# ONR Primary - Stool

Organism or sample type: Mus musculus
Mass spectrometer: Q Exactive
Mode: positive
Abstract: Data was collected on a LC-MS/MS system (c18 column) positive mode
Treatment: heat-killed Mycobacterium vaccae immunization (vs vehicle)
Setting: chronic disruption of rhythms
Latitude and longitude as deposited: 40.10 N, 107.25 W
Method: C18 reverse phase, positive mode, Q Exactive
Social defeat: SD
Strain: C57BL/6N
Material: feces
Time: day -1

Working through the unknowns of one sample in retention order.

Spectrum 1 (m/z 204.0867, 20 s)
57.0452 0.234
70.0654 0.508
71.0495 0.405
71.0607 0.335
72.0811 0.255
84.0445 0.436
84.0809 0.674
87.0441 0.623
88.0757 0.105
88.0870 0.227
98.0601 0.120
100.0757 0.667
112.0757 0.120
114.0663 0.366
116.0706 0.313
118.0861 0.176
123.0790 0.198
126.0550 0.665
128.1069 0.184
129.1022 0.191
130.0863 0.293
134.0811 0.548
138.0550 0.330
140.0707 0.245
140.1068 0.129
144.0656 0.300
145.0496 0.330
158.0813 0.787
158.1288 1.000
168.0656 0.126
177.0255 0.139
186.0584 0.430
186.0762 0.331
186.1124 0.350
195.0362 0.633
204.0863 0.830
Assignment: C8H14NO5+; most likely C8H13NO5 as [M+H]+. No structure assigned.
Assigned peaks: 70.0654 = C4H8N+; 71.0495 = C4H7O+; 72.0811 = C4H10N+; 84.0445 = C4H6NO+; 84.0809 = C5H10N+; 87.0441 = C4H7O2+; 88.0757 = C4H10NO+; 98.0601 = C5H8NO+; 100.0757 = C5H10NO+; 112.0757 = C6H10NO+ loss of C2H4O4; 116.0706 = C5H10NO2+ loss of C3H4O3; 118.0861 = C5H12NO2+ loss of C3H2O3; 126.0550 = C6H8NO2+ loss of C2H6O3; 130.0863 = C6H12NO2+ loss of C2H2O3; 134.0811 = C5H12NO3+ loss of C3H2O2; 138.0550 = C7H8NO2+ loss of CH6O3; 140.0707 = C7H10NO2+ loss of CH2O2 + H2O; 144.0656 = C6H10NO3+ loss of C2H4O2; 145.0496 = C6H9O4+ loss of C2H5NO; 158.0813 = C7H12NO3+ loss of CH2O2; 168.0656 = C8H10NO3+ loss of 2 H2O; 186.0762 = C8H12NO4+ loss of H2O; 204.0863 = C8H14NO5+ (precursor)

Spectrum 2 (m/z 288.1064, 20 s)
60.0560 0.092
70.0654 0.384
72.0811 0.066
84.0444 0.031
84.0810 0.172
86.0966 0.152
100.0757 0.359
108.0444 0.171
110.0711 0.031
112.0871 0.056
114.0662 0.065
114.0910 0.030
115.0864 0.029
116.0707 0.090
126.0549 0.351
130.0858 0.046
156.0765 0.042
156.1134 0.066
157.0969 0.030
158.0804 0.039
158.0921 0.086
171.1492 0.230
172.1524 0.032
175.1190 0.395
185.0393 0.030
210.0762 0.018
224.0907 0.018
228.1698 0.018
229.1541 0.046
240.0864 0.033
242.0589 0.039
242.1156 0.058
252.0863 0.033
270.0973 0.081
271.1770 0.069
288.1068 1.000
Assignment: Precursor loses H2O to 270.0973, C6H10O5 to 126.0549, C6H12O6 to 108.0444. Fragments with one fitting formula: 158.0921 C6H12N3O2+, 156.1134 C7H14N3O+, 156.0765 C6H10N3O2+, 126.0549 C6H8NO2+, 116.0707 C5H10NO2+, 115.0864 C5H11N2O+, 114.0662 C4H8N3O+, 112.0871 C5H10N3+, 110.0711 C5H8N3+, 108.0444 C6H6NO+, 100.0757 C5H10NO+, 86.0966 C5H12N+, 84.0810 C5H10N+, 84.0444 C4H6NO+, 72.0811 C4H10N+, 70.0654 C4H8N+. Commonly read as 86.0966 (leucine or isoleucine immonium), 84.0810 (lysine or pipecolate immonium), 70.0654 (proline immonium), though other structures fit.

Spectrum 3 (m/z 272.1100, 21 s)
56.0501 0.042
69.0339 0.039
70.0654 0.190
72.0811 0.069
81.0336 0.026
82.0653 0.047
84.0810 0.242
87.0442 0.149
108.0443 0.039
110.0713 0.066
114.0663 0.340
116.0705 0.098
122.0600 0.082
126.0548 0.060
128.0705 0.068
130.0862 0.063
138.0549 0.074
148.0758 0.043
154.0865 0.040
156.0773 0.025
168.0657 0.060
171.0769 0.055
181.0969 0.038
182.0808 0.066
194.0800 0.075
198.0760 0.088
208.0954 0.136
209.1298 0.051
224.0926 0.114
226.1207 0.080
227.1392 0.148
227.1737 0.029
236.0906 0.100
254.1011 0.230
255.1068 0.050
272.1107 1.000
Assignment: The ion is C10H19NNaO6+. Another ion of the same compound would help confirm this.
Assigned peaks: 56.0501 = C3H6N+; 69.0339 = C4H5O+; 70.0654 = C4H8N+; 72.0811 = C4H10N+; 81.0336 = C5H5O+; 82.0653 = C5H8N+; 84.0810 = C5H10N+; 87.0442 = C4H7O2+; 108.0443 = C6H6NO+; 122.0600 = C7H8NO+; 126.0548 = C6H8NO2+; 128.0705 = C6H10NO2+; 130.0862 = C6H12NO2+; 138.0549 = C7H8NO2+; 148.0758 = C9H10NO+; 154.0865 = C8H12NO2+; 168.0657 = C8H10NO3+; 182.0808 = C9H12NO3+ loss of CH7NaO3; 198.0760 = C9H12NO4+ loss of CH7NaO2; 208.0954 = C9H15NNaO3+ loss of CH2O2 + H2O; 272.1107 = C10H19NNaO6+ (precursor)

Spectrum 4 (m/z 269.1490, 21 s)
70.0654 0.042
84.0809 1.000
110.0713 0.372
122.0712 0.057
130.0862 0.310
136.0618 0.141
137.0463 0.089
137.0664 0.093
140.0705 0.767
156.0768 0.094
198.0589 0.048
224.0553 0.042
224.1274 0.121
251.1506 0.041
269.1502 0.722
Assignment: Ion formula probably C13H21N2O4+. Another ion of the same compound would help confirm this.
Assigned peaks: 70.0654 = C4H8N+; 84.0809 = C5H10N+; 130.0862 = C6H12NO2+; 140.0705 = C7H10NO2+; 224.1274 = C12H18NO3+ loss of CH3NO; 269.1502 = C13H21N2O4+ (precursor)

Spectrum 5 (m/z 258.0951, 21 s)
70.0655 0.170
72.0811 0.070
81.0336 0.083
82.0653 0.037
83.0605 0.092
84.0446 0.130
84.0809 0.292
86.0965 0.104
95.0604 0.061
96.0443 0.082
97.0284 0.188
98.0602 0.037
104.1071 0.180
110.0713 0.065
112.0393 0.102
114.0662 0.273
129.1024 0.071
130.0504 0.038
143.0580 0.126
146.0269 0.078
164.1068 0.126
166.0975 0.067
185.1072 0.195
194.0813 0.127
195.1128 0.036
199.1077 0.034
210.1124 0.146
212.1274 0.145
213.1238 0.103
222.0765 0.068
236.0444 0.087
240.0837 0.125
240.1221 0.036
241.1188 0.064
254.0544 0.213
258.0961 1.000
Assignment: Ion formula probably C9H17NNaO6+. Another ion of the same compound would help confirm this.

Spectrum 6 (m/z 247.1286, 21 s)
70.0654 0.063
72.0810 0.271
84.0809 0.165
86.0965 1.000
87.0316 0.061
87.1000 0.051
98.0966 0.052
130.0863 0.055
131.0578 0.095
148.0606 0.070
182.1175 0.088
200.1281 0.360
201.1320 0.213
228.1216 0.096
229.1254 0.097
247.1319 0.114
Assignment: Tentatively aspartylleucine, CC(C)CC(NC(=O)C(N)CC(=O)O)C(=O)O or a related isomer (C10H18N2O5, [M+H]+).
Assigned peaks: 70.0654 = C4H8N+; 72.0810 = C4H10N+; 84.0809 = C5H10N+; 86.0965 = C5H12N+; 98.0966 = C6H12N+; 130.0863 = C6H12NO2+; 148.0606 = C5H10NO4+ loss of C5H9NO

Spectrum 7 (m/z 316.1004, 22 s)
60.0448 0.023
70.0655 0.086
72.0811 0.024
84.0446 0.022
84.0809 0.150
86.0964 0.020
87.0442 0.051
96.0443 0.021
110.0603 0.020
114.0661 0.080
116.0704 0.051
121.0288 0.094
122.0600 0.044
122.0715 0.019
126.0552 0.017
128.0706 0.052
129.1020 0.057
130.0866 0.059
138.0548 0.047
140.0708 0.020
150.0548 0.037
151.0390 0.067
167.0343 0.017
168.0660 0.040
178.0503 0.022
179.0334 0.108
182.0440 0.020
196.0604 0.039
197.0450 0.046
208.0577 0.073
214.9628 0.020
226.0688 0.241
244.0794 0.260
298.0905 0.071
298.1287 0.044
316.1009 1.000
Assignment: [M+Na]+ of C11H19NO8; best candidate, uncertain: N-Acetylmuramic Acid, CC(=O)NC1C(O)OC(CO)C(O)C1OC(C)C(=O)O. Likely class: Organooxygen compounds.
Candidates for C11H19NO8 [M+Na]+, with the chance of each: N-Acetylmuramic Acid, CC(=O)NC1C(O)OC(CO)C(O)C1OC(C)C(=O)O: 0.77; none of these: 0.23
Assigned peaks: 60.0448 = C2H6NO+; 70.0655 = C4H8N+; 72.0811 = C4H10N+; 84.0446 = C4H6NO+; 84.0809 = C5H10N+; 86.0964 = C5H12N+; 87.0442 = C4H7O2+; 96.0443 = C5H6NO+; 110.0603 = C6H8NO+; 116.0704 = C5H10NO2+; 121.0288 = C7H5O2+; 122.0600 = C7H8NO+; 126.0552 = C6H8NO2+; 128.0706 = C6H10NO2+; 130.0866 = C6H12NO2+; 138.0548 = C7H8NO2+; 140.0708 = C7H10NO2+; 150.0548 = C8H8NO2+; 151.0390 = C8H7O3+; 167.0343 = C8H7O4+; 168.0660 = C8H10NO3+; 178.0503 = C9H8NO3+; 179.0334 = C9H7O4+; 182.0440 = C8H8NO4+; 196.0604 = C9H10NO4+; 197.0450 = C9H9O5+; 208.0577 = C8H11NNaO4+; 226.0688 = C8H13NNaO5+ loss of C3H6O3; 244.0794 = C8H15NNaO6+ loss of C3H4O2; 298.0905 = C11H17NNaO7+ loss of H2O; 316.1009 = C11H19NNaO8+ (precursor)

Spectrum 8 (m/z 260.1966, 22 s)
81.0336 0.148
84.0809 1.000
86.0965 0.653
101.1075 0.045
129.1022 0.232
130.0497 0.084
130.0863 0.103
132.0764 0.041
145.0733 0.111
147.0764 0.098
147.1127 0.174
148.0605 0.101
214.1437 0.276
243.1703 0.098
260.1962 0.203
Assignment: Tentatively H-Lys-Leu-OH, CC(C)CC(NC(=O)C(N)CCCCN)C(=O)O or a related isomer (C12H25N3O3, [M+H]+). Likely class: Carboxylic acids and derivatives.
Assigned peaks: 81.0336 = C5H5O+; 84.0809 = C5H10N+; 86.0965 = C5H12N+; 101.1075 = C5H13N2+; 129.1022 = C6H13N2O+; 130.0497 = C5H8NO3+; 130.0863 = C6H12NO2+; 132.0764 = C4H10N3O2+; 147.0764 = C5H11N2O3+; 147.1127 = C6H15N2O2+; 214.1437 = C11H20NO3+ loss of CH6N2; 243.1703 = C12H23N2O3+ loss of NH3; 260.1962 = C12H26N3O3+ (precursor)

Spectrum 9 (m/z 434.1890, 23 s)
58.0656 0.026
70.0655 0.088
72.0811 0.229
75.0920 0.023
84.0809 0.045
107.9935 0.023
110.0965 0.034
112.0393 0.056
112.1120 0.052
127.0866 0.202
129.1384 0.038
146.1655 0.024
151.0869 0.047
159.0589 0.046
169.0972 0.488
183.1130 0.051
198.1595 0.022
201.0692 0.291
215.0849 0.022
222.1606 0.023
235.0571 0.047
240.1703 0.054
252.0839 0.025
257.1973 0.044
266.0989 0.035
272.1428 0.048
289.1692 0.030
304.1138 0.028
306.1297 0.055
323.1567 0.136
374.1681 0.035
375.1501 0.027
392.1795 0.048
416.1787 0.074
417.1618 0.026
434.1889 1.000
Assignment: C17H32N5O4S2+; most likely C17H31N5O4S2 as [M+H]+. No structure assigned.
Assigned peaks: 58.0656 = C3H8N+; 70.0655 = C4H8N+; 72.0811 = C4H10N+; 75.0920 = C3H11N2+; 84.0809 = C5H10N+; 107.9935 = C2H6NS2+; 110.0965 = C7H12N+; 112.0393 = C5H6NO2+; 112.1120 = C7H14N+; 127.0866 = C6H11N2O+; 129.1384 = C7H17N2+; 146.1655 = C7H20N3+; 151.0869 = C8H11N2O+; 159.0589 = C6H11N2OS+; 169.0972 = C8H13N2O2+; 183.1130 = C9H15N2O2+; 198.1595 = C10H20N3O+; 222.1606 = C12H20N3O+; 240.1703 = C12H22N3O2+; 257.1973 = C12H25N4O2+; 266.0989 = C9H20N3O2S2+; 272.1428 = C12H22N3O2S+; 289.1692 = C12H25N4O2S+; 304.1138 = C12H22N3O2S2+; 306.1297 = C12H24N3O2S2+; 323.1567 = C12H27N4O2S2+; 374.1681 = C15H28N5O2S2+ loss of C2H4O2; 392.1795 = C15H30N5O3S2+ loss of C2H2O; 416.1787 = C17H30N5O3S2+ loss of H2O; 417.1618 = C17H29N4O4S2+ loss of NH3; 434.1889 = C17H32N5O4S2+ (precursor)

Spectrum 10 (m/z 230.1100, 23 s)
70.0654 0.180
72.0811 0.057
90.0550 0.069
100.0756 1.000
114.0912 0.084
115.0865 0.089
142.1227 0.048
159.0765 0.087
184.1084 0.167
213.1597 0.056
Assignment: Fragments with one fitting formula: 115.0865 C5H11N2O+, 100.0756 C5H10NO+, 90.0550 C3H8NO2+, 72.0811 C4H10N+, 70.0654 C4H8N+. Commonly read as 70.0654 (proline immonium), though other structures fit.

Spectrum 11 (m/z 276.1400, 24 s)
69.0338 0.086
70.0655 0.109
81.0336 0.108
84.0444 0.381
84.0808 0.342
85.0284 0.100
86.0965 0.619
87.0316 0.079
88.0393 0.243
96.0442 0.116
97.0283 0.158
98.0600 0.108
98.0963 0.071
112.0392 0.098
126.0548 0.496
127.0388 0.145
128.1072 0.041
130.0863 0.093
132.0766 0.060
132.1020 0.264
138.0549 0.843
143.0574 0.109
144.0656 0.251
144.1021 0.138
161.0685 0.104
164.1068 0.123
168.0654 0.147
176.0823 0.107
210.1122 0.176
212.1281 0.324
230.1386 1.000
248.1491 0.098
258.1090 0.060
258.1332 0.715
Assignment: Fragments with one fitting formula: 164.1068 C10H14NO+, 132.1020 C6H14NO2+, 98.0963 C6H12N+, 98.0600 C5H8NO+, 96.0442 C5H6NO+, 86.0965 C5H12N+, 84.0808 C5H10N+, 84.0444 C4H6NO+, 81.0336 C5H5O+, 70.0655 C4H8N+, 69.0338 C4H5O+. Commonly read as 86.0965 (leucine or isoleucine immonium), 84.0808 (lysine or pipecolate immonium), 84.0444 (glutamate or glutamine fragment), though other structures fit.

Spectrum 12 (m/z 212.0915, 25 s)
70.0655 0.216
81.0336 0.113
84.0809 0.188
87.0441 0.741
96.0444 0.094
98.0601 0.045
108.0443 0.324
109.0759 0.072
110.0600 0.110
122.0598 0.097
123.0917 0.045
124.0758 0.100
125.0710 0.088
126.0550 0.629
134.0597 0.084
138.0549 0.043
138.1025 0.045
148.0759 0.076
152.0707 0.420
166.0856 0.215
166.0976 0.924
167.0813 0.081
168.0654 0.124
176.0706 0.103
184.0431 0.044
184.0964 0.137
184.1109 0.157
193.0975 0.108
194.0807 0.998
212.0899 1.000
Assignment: Precursor loses H2O to 194.0807, CO to 184.0964, CH2O2 to 166.0856, C2H4O2 to 152.0707. Fragments with one fitting formula: 168.0654 C8H10NO3+, 167.0813 C8H11N2O2+, 166.0976 C8H12N3O+, 152.0707 C8H10NO2+, 126.0550 C6H8NO2+, 124.0758 C7H10NO+, 110.0600 C6H8NO+, 109.0759 C6H9N2+, 108.0443 C6H6NO+, 96.0444 C5H6NO+, 87.0441 C4H7O2+, 84.0809 C5H10N+, 81.0336 C5H5O+, 70.0655 C4H8N+. Commonly read as 84.0809 (lysine or pipecolate immonium), 70.0655 (proline immonium), though other structures fit.

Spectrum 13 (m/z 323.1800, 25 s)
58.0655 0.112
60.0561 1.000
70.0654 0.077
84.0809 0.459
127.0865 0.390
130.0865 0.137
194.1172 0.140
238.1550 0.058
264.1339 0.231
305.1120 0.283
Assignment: Fragments with one fitting formula: 130.0865 C6H12NO2+, 127.0865 C6H11N2O+, 84.0809 C5H10N+, 70.0654 C4H8N+, 58.0655 C3H8N+. Commonly read as 84.0809 (lysine or pipecolate immonium), though other structures fit.

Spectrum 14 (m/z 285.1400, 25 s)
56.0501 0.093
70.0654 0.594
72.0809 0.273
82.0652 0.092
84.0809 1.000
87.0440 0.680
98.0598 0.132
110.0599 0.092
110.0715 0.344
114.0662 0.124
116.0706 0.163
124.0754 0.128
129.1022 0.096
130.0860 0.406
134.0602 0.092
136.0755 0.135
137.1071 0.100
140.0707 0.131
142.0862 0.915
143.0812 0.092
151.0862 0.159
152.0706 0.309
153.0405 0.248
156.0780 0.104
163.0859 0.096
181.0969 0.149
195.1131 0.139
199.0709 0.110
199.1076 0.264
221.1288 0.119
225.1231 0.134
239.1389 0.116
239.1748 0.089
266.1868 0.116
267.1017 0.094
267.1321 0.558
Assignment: Fragments with one fitting formula: 143.0812 C6H11N2O2+, 140.0707 C7H10NO2+, 130.0860 C6H12NO2+, 129.1022 C6H13N2O+, 110.0715 C5H8N3+, 98.0598 C5H8NO+, 84.0809 C5H10N+, 82.0652 C5H8N+, 72.0809 C4H10N+, 70.0654 C4H8N+, 56.0501 C3H6N+. Commonly read as 110.0715 (histidine immonium), 84.0809 (lysine or pipecolate immonium), 70.0654 (proline immonium), though other structures fit.

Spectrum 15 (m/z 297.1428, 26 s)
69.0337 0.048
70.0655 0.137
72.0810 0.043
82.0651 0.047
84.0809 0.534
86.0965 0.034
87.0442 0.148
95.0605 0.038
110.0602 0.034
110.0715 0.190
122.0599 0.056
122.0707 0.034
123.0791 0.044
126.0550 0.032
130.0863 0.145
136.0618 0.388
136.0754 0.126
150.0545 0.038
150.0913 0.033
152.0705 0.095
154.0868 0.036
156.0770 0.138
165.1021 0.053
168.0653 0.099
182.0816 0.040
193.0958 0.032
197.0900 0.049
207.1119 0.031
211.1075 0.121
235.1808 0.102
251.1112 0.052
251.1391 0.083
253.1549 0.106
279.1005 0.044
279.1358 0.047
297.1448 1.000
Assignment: Ion formula probably C14H21N2O5+.
Assigned peaks: 69.0337 = C4H5O+; 70.0655 = C4H8N+; 72.0810 = C4H10N+; 82.0651 = C5H8N+; 84.0809 = C5H10N+; 86.0965 = C5H12N+; 87.0442 = C4H7O2+; 95.0605 = C5H7N2+; 110.0602 = C6H8NO+; 122.0599 = C7H8NO+; 126.0550 = C6H8NO2+; 130.0863 = C6H12NO2+; 136.0754 = C8H10NO+; 150.0545 = C8H8NO2+; 150.0913 = C9H12NO+; 152.0705 = C8H10NO2+; 154.0868 = C8H12NO2+; 165.1021 = C9H13N2O+; 168.0653 = C8H10NO3+; 182.0816 = C9H12NO3+; 207.1119 = C11H15N2O2+ loss of C3H6O3; 211.1075 = C10H15N2O3+ loss of C4H6O2; 251.1391 = C13H19N2O3+ loss of CH2O2; 253.1549 = C13H21N2O3+ loss of CO2; 297.1448 = C14H21N2O5+ (precursor)

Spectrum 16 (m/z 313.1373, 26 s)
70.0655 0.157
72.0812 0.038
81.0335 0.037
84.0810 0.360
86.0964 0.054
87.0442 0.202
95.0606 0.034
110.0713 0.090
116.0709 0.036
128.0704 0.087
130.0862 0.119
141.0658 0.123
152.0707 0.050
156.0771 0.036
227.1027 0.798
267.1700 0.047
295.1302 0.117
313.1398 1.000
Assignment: Ion formula probably C14H21N2O6+.
Assigned peaks: 70.0655 = C4H8N+; 72.0812 = C4H10N+; 81.0335 = C5H5O+; 84.0810 = C5H10N+; 86.0964 = C5H12N+; 87.0442 = C4H7O2+; 95.0606 = C5H7N2+; 116.0709 = C5H10NO2+; 128.0704 = C6H10NO2+; 130.0862 = C6H12NO2+; 141.0658 = C6H9N2O2+; 152.0707 = C8H10NO2+; 227.1027 = C10H15N2O4+ loss of C4H6O2; 295.1302 = C14H19N2O5+ loss of H2O; 313.1398 = C14H21N2O6+ (precursor)
